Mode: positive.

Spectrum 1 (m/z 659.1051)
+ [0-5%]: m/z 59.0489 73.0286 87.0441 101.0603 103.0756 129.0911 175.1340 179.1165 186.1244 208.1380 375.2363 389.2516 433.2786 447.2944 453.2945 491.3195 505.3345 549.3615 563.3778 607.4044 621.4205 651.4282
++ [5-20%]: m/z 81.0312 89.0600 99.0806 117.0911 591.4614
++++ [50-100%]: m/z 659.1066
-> Low-mass fragments fit 129.0911 C7H13O2+, 117.0911 C6H13O2+, 103.0756 C5H11O2+, 101.0603 C5H9O2+, 99.0806 C6H11O+, 89.0600 C4H9O2+, 87.0441 C4H7O2+, 73.0286 C3H5O2+, 59.0489 C3H7O+. Commonly read as 89.0600 (polyethylene glycol unit), though other structures fit. No confident formula. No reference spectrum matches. Retention 39.2 min.

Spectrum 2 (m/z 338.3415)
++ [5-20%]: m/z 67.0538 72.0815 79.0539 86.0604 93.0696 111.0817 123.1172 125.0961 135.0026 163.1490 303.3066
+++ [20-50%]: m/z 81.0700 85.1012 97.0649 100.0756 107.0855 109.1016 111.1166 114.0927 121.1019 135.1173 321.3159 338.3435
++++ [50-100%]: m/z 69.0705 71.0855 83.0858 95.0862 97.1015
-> C22H44NO+; most likely C22H43NO as [M+H]+. No structure assigned. (p = 0.93). Retention 39.2 min.
Fragment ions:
  67.0538: C5H7+
  69.0705: C5H9+
  71.0855: C5H11+
  72.0815: C4H10N+
  79.0539: C6H7+
  81.0700: C6H9+
  83.0858: C6H11+
  85.1012: C6H13+
  86.0604: C4H8NO+
  93.0696: C7H9+
  95.0862: C7H11+
  97.0649: C6H9O+
  97.1015: C7H13+
  100.0756: C5H10NO+
  107.0855: C8H11+
  109.1016: C8H13+
  111.1166: C8H15+
  121.1019: C9H13+
  123.1172: C9H15+
  125.0961: C8H13O+
  135.1173: C10H15+
  163.1490: C12H19+
  321.3159: C22H41O+ (NH3 lost)
  338.3435: precursor

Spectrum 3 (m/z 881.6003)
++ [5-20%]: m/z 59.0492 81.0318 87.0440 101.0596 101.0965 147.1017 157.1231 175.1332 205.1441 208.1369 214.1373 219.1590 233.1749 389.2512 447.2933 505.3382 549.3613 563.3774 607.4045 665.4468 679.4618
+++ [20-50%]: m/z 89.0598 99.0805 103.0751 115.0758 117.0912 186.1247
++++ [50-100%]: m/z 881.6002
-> Low-mass fragments fit 157.1231 C9H17O2+, 147.1017 C7H15O3+, 117.0912 C6H13O2+, 115.0758 C6H11O2+, 101.0965 C6H13O+, 101.0596 C5H9O2+, 99.0805 C6H11O+, 89.0598 C4H9O2+, 87.0440 C4H7O2+, 59.0492 C3H7O+. Commonly read as 89.0598 (polyethylene glycol unit), though other structures fit. No confident formula. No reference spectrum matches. Retention 39.2 min.

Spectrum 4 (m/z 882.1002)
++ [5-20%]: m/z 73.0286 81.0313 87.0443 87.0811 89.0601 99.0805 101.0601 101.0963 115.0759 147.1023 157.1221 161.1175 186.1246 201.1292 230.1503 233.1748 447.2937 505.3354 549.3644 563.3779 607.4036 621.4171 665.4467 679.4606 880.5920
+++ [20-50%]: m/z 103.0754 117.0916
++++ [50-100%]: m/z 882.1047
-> Low-mass fragments fit 161.1175 C8H17O3+, 147.1023 C7H15O3+, 117.0916 C6H13O2+, 115.0759 C6H11O2+, 103.0754 C5H11O2+, 101.0963 C6H13O+, 101.0601 C5H9O2+, 99.0805 C6H11O+, 89.0601 C4H9O2+, 87.0811 C5H11O+, 87.0443 C4H7O2+, 73.0286 C3H5O2+. Commonly read as 89.0601 (polyethylene glycol unit), though other structures fit. No confident formula. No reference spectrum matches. Retention 39.4 min.

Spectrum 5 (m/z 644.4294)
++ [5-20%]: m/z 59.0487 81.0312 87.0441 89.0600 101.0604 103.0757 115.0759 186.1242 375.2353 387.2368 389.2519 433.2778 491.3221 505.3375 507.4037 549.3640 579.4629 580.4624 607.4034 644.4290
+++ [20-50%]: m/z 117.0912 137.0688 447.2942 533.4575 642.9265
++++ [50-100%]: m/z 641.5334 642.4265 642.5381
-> Low-mass fragments fit 117.0912 C6H13O2+, 115.0759 C6H11O2+, 103.0757 C5H11O2+, 101.0604 C5H9O2+, 89.0600 C4H9O2+, 87.0441 C4H7O2+, 59.0487 C3H7O+. No confident formula. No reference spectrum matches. Retention 39.0 min.

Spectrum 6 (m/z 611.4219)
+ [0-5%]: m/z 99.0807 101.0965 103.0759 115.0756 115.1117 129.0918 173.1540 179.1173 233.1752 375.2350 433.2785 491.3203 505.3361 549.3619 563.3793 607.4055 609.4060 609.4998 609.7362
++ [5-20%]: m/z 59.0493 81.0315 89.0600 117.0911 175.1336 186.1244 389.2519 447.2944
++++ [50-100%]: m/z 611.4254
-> Low-mass fragments fit 173.1540 C10H21O2+, 129.0918 C7H13O2+, 117.0911 C6H13O2+, 115.1117 C7H15O+, 115.0756 C6H11O2+, 103.0759 C5H11O2+, 101.0965 C6H13O+, 99.0807 C6H11O+, 89.0600 C4H9O2+, 59.0493 C3H7O+. Commonly read as 89.0600 (polyethylene glycol unit), though other structures fit. No confident formula. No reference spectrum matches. Retention 39.1 min.

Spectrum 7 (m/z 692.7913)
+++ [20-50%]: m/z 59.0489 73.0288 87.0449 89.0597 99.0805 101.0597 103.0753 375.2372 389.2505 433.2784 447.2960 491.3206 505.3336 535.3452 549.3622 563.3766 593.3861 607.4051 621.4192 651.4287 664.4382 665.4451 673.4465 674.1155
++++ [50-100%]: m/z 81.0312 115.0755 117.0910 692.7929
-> Low-mass fragments fit 117.0910 C6H13O2+, 115.0755 C6H11O2+, 103.0753 C5H11O2+, 101.0597 C5H9O2+, 99.0805 C6H11O+, 89.0597 C4H9O2+, 73.0288 C3H5O2+, 59.0489 C3H7O+. Commonly read as 89.0597 (polyethylene glycol unit), though other structures fit. No confident formula. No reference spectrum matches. Retention 39.0 min.

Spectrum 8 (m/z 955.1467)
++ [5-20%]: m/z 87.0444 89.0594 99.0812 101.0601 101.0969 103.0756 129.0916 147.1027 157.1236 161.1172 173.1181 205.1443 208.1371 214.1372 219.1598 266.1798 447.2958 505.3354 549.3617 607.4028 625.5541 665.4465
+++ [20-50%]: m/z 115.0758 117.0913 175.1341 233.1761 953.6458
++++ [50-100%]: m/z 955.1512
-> Low-mass fragments fit 173.1181 C9H17O3+, 161.1172 C8H17O3+, 129.0916 C7H13O2+, 117.0913 C6H13O2+, 115.0758 C6H11O2+, 103.0756 C5H11O2+, 101.0601 C5H9O2+, 99.0812 C6H11O+, 89.0594 C4H9O2+, 87.0444 C4H7O2+. Commonly read as 89.0594 (polyethylene glycol unit), though other structures fit. No confident formula. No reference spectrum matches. Retention 39.4 min.

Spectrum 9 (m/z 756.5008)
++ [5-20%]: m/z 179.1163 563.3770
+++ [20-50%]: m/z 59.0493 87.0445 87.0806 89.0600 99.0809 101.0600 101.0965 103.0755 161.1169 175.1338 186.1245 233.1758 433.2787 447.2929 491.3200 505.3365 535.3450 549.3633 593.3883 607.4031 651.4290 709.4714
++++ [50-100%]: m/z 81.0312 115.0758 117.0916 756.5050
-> Low-mass fragments fit 117.0916 C6H13O2+, 115.0758 C6H11O2+, 103.0755 C5H11O2+, 101.0965 C6H13O+, 101.0600 C5H9O2+, 99.0809 C6H11O+, 89.0600 C4H9O2+, 87.0806 C5H11O+, 87.0445 C4H7O2+, 59.0493 C3H7O+. Commonly read as 89.0600 (polyethylene glycol unit), though other structures fit. No confident formula. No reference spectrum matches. Retention 39.0 min.

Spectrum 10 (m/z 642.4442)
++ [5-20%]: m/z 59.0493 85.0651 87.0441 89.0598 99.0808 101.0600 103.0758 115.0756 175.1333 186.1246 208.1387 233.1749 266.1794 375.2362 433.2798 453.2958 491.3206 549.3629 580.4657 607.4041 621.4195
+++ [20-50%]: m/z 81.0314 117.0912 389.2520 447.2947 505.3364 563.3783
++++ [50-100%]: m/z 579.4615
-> Low-mass fragments fit 117.0912 C6H13O2+, 115.0756 C6H11O2+, 103.0758 C5H11O2+, 101.0600 C5H9O2+, 99.0808 C6H11O+, 89.0598 C4H9O2+, 87.0441 C4H7O2+, 85.0651 C5H9O+, 59.0493 C3H7O+. Commonly read as 89.0598 (polyethylene glycol unit), though other structures fit. No confident formula. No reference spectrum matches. Retention 39.7 min.

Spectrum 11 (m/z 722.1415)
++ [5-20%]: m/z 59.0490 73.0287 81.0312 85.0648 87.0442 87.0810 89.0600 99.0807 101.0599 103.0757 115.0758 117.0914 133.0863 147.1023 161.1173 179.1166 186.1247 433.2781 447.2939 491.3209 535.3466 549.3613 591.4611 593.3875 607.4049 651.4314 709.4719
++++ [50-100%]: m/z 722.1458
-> Low-mass fragments fit 161.1173 C8H17O3+, 147.1023 C7H15O3+, 133.0863 C6H13O3+, 117.0914 C6H13O2+, 115.0758 C6H11O2+, 103.0757 C5H11O2+, 101.0599 C5H9O2+, 99.0807 C6H11O+, 89.0600 C4H9O2+, 87.0810 C5H11O+, 87.0442 C4H7O2+, 85.0648 C5H9O+, 73.0287 C3H5O2+, 59.0490 C3H7O+. Commonly read as 133.0863 (polyethylene glycol unit), 89.0600 (polyethylene glycol unit), though other structures fit. No confident formula. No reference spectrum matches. Retention 39.0 min.

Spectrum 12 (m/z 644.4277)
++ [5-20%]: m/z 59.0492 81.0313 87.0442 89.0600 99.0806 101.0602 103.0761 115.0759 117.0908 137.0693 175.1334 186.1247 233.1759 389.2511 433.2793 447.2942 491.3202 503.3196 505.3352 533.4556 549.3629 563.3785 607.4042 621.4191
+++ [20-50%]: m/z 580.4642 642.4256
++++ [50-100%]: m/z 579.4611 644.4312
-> Low-mass fragments fit 115.0759 C6H11O2+, 103.0761 C5H11O2+, 101.0602 C5H9O2+, 99.0806 C6H11O+, 89.0600 C4H9O2+, 87.0442 C4H7O2+, 59.0492 C3H7O+. No confident formula. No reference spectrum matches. Retention 39.4 min.

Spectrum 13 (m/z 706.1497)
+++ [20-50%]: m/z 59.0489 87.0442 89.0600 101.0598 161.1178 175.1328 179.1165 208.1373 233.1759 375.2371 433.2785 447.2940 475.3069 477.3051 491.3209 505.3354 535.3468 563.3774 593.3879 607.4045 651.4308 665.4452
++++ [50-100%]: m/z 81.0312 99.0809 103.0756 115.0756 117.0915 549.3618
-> Low-mass fragments fit 161.1178 C8H17O3+, 117.0915 C6H13O2+, 115.0756 C6H11O2+, 103.0756 C5H11O2+, 101.0598 C5H9O2+, 99.0809 C6H11O+, 89.0600 C4H9O2+, 87.0442 C4H7O2+, 59.0489 C3H7O+. Commonly read as 89.0600 (polyethylene glycol unit), though other structures fit. No confident formula. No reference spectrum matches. Retention 38.9 min.

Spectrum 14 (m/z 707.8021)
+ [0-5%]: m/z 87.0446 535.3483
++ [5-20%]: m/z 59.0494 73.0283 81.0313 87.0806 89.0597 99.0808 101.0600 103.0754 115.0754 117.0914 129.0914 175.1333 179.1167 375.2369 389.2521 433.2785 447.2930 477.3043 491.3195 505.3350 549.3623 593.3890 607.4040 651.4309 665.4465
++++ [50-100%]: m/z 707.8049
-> Low-mass fragments fit 129.0914 C7H13O2+, 117.0914 C6H13O2+, 115.0754 C6H11O2+, 103.0754 C5H11O2+, 101.0600 C5H9O2+, 99.0808 C6H11O+, 89.0597 C4H9O2+, 87.0806 C5H11O+, 87.0446 C4H7O2+, 73.0283 C3H5O2+, 59.0494 C3H7O+. Commonly read as 89.0597 (polyethylene glycol unit), though other structures fit. No confident formula. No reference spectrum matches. Retention 39.2 min.

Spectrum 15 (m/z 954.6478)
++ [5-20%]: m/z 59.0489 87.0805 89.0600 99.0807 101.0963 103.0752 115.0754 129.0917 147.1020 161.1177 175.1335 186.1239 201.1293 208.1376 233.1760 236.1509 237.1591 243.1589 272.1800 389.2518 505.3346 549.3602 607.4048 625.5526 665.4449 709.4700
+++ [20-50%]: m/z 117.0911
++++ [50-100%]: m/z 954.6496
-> Low-mass fragments fit 161.1177 C8H17O3+, 147.1020 C7H15O3+, 129.0917 C7H13O2+, 117.0911 C6H13O2+, 115.0754 C6H11O2+, 103.0752 C5H11O2+, 101.0963 C6H13O+, 99.0807 C6H11O+, 89.0600 C4H9O2+, 87.0805 C5H11O+, 59.0489 C3H7O+. Commonly read as 89.0600 (polyethylene glycol unit), though other structures fit. No confident formula. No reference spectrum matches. Retention 39.6 min.

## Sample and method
Organism or sample type: Streptomyces
MS platform: maXis
Preparation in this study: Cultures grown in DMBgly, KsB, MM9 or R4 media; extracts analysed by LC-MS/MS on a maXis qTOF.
Strain: SW4
Medium: R4
Data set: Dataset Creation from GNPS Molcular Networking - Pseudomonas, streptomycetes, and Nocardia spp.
